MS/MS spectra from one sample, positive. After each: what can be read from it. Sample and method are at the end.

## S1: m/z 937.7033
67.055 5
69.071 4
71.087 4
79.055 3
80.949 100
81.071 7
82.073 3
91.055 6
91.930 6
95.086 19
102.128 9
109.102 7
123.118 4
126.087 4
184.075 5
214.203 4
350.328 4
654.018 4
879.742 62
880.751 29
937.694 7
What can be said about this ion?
By mass alone: 109.102 C8H13+, 102.128 C6H16N+, 95.086 C7H11+, 91.055 C7H7+, 81.071 C6H9+, 67.055 C5H7+. Formula: undetermined. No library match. Retention time: 988 s.

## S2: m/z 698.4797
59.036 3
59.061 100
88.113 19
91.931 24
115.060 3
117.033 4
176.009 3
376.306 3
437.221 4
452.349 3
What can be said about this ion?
By mass alone: 88.113 C5H14N+, 59.061 C2H7N2+. Formula: undetermined. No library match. Retention time: 341 s.

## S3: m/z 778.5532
69.071 10 C5H9+
71.086 8 C5H11+
81.071 22 C6H9+
83.086 13 C6H11+
93.071 8 C7H9+
95.086 22 C7H11+
97.102 7 C7H13+
105.071 8 C8H9+
107.086 9 C8H11+
109.102 20 C8H13+
116.144 41
119.086 8 C9H11+
121.102 9 C9H13+
133.102 12 C10H13+
135.117 19 C10H15+
147.117 33 C11H15+
149.133 11 C11H17+
161.133 31 C12H17+
175.148 11 C13H19+
367.337 8 C27H43+
369.352 100 C27H45+
370.356 32
Which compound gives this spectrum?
Ion formula probably C41H81NO10P+. The call may need more than this one scan. Confidence 0.52. Retention time: 976 s.

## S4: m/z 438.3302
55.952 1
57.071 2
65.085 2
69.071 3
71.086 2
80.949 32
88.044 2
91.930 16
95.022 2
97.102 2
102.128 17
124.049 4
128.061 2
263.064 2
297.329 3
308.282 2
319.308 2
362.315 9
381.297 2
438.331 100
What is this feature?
By mass alone: 102.128 C6H16N+, 97.102 C7H13+, 71.086 C5H11+, 69.071 C5H9+, 57.071 C4H9+. Formula: undetermined. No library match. Retention time: 404 s.

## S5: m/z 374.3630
56.050 7 C3H6N+
57.071 3 C4H9+
58.066 3 C3H8N+
59.062 1
71.086 3 C5H11+
74.061 13 C3H8NO+
85.102 2 C6H13+
88.076 24 C4H10NO+
91.931 10
118.087 7 C5H12NO2+
122.081 8 C4H12NO3+
129.113 1
140.150 2
162.936 2
295.877 1
326.342 29 C21H44NO+ loss of CH4O2
327.345 6
340.733 2
374.363 100 C22H48NO3+ (precursor)
Which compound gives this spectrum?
[M+H]+ of C22H47NO3; a weak lead is N,N-bis(2-hydroxyethyl)octadecan-1-amine oxide, CCCCCCCCCCCCCCCCCC[N+]([O-])(CCO)CCO or something close to it. Likely class: Organonitrogen compounds. Confidence 0.58. Retention time: 311 s.
Candidates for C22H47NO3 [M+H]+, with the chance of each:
- N,N-bis(2-hydroxyethyl)octadecan-1-amine oxide, CCCCCCCCCCCCCCCCCC[N+]([O-])(CCO)CCO, p=0.58
- none of these, p=0.42

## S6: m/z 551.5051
55.055 3 C4H7+
57.071 48 C4H9+
59.061 2
67.055 11 C5H7+
69.071 10 C5H9+
71.086 38 C5H11+
81.071 34 C6H9+
83.086 16 C6H11+
85.102 25 C6H13+
91.928 9
91.934 3
95.086 35 C7H11+
97.102 7 C7H13+
109.102 14 C8H13+
115.929 2
123.117 8 C9H15+
137.133 2
150.023 2
239.238 9 C16H31O+
336.168 3
487.878 2
551.505 100 C35H67O4+ (precursor)
What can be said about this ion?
Ion formula probably C35H67O4+. Retention time: 1004 s.

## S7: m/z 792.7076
57.071 45 C4H9+
59.061 100
67.055 57 C5H7+
69.071 48 C5H9+
71.086 54 C5H11+
81.071 79 C6H9+
83.086 41 C6H11+
85.102 29 C6H13+
93.071 21 C7H9+
95.086 91 C7H11+
97.102 24 C7H13+
107.086 18 C8H11+
109.102 52 C8H13+
121.102 23 C9H13+
123.117 21 C9H15+
135.117 19 C10H15+
493.426 41 C31H57O4+
495.442 76 C31H59O4+
519.442 45 C33H59O4+
521.458 53 C33H61O4+
547.474 50 C35H63O4+
575.505 59 C37H67O4+
Annotation?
The ion is C49H94NO6+. Confidence 0.99. Retention time: 945 s.

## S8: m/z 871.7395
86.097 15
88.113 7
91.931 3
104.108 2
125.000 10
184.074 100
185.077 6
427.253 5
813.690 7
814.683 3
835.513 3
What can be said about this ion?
By mass alone: 88.113 C5H14N+, 86.097 C5H12N+. Formula: undetermined. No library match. Retention time: 854 s.

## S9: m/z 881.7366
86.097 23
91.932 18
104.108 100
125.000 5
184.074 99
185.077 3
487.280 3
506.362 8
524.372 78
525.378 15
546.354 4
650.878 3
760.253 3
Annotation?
By mass alone: 104.108 C5H14NO+, 86.097 C5H12N+. Often a marker: 104.108 (choline); isomers are possible. Formula: undetermined. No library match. Retention time: 293 s.

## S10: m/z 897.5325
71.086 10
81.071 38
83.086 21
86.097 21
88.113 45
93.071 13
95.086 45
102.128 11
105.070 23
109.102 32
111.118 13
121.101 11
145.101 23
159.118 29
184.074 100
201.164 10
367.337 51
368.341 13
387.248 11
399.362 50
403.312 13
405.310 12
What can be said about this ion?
By mass alone: 159.118 C12H15+, 111.118 C8H15+, 109.102 C8H13+, 105.070 C8H9+, 102.128 C6H16N+, 95.086 C7H11+, 93.071 C7H9+, 88.113 C5H14N+, 86.097 C5H12N+, 83.086 C6H11+, 81.071 C6H9+, 71.086 C5H11+. Formula: undetermined. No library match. Retention time: 893 s.

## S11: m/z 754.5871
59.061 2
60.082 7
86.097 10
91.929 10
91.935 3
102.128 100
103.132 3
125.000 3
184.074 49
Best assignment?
By mass alone: 102.128 C6H16N+, 86.097 C5H12N+, 60.082 C3H10N+. Formula: undetermined. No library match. Retention time: 643 s.

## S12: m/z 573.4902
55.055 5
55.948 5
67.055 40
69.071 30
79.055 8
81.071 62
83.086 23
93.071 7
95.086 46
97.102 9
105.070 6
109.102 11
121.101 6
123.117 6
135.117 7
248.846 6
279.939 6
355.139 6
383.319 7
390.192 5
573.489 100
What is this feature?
Ion formula probably C33H66NO6+. Retention time: 780 s.

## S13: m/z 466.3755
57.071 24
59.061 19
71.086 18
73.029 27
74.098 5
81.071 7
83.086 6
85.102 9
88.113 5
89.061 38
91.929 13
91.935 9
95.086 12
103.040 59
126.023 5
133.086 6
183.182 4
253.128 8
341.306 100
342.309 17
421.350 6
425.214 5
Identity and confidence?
By mass alone: 103.040 C4H7O3+, 89.061 C4H9O2+, 88.113 C5H14N+, 85.102 C6H13+, 83.086 C6H11+, 81.071 C6H9+, 73.029 C3H5O2+, 71.086 C5H11+, 59.061 C2H7N2+, 57.071 C4H9+. Often a marker: 89.061 (polyethylene glycol unit); isomers are possible. Ranked ion formulas (unconfirmed): C24H52NO7+ (75% of fragment height). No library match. Retention time: 326 s.

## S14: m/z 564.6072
57.071 5 C4H9+
60.045 9 C2H6NO+
71.086 3 C5H11+
85.102 2 C6H13+
88.113 1 C5H14N+
91.931 3
102.129 1 C6H16N+
312.327 11 C20H42NO+
522.597 3 C36H76N+ loss of C2H2O
564.609 100 C38H78NO+ (precursor)
Identity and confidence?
[M+H]+ of C38H77NO; a weak lead is N,N-dioctadecylacetamide, CCCCCCCCCCCCCCCCCCN(CCCCCCCCCCCCCCCCCC)C(C)=O or something close to it. Likely class: Carboxylic acids and derivatives. Confidence 0.65. Retention time: 957 s.
Candidates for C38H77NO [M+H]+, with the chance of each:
- N,N-dioctadecylacetamide, CCCCCCCCCCCCCCCCCCN(CCCCCCCCCCCCCCCCCC)C(C)=O, p=0.65
- none of these, p=0.35

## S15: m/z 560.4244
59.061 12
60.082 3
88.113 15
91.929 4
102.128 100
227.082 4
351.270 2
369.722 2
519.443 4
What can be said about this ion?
By mass alone: 102.128 C6H16N+, 88.113 C5H14N+, 59.061 C2H7N2+. Formula: undetermined. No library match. Retention time: 451 s.

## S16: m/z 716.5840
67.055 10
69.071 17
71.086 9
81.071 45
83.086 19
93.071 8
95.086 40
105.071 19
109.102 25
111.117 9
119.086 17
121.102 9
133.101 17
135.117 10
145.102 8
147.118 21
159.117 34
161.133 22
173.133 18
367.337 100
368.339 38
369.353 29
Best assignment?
Ranked ion formulas (unconfirmed): C44H78NO6+ (94% of fragment height). The first would be C44H74O6 as [M+NH4]+. If C44H78NO6+: fragment formulas: 369.353 C27H45+, 367.337 C27H43+, 173.133 C13H17+, 161.133 C12H17+, 159.117 C12H15+, 147.118 C11H15+, 145.102 C11H13+, 135.117 C10H15+, 133.101 C10H13+, 121.102 C9H13+, 119.086 C9H11+, 111.117 C8H15+, 109.102 C8H13+, 105.071 C8H9+, 95.086 C7H11+, 93.071 C7H9+, 83.086 C6H11+, 81.071 C6H9+, 71.086 C5H11+, 69.071 C5H9+, 67.055 C5H7+. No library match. Retention time: 971 s.

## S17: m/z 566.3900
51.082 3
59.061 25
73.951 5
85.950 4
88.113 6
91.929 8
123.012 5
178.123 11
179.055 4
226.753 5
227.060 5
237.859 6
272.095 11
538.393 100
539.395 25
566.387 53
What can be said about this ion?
By mass alone: 88.113 C5H14N+, 59.061 C2H7N2+. Formula: undetermined. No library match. Retention time: 375 s.

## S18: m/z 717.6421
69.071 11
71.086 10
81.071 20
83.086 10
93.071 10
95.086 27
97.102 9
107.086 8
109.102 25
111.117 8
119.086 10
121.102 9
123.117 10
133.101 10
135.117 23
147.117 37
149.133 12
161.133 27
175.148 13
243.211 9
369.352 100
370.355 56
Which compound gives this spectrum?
By mass alone: 123.117 C9H15+, 121.102 C9H13+, 119.086 C9H11+, 111.117 C8H15+, 109.102 C8H13+, 107.086 C8H11+, 97.102 C7H13+, 95.086 C7H11+, 93.071 C7H9+, 83.086 C6H11+, 81.071 C6H9+, 71.086 C5H11+, 69.071 C5H9+. Formula: undetermined. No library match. Retention time: 1008 s.

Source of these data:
Source: Homo sapiens
Instrument: Q-Exactive
Preparation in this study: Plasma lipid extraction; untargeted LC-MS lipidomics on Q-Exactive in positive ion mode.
Clinical group: normal control
Material: plasma
Method: positive mode LC-MS, Q-Exactive
Study: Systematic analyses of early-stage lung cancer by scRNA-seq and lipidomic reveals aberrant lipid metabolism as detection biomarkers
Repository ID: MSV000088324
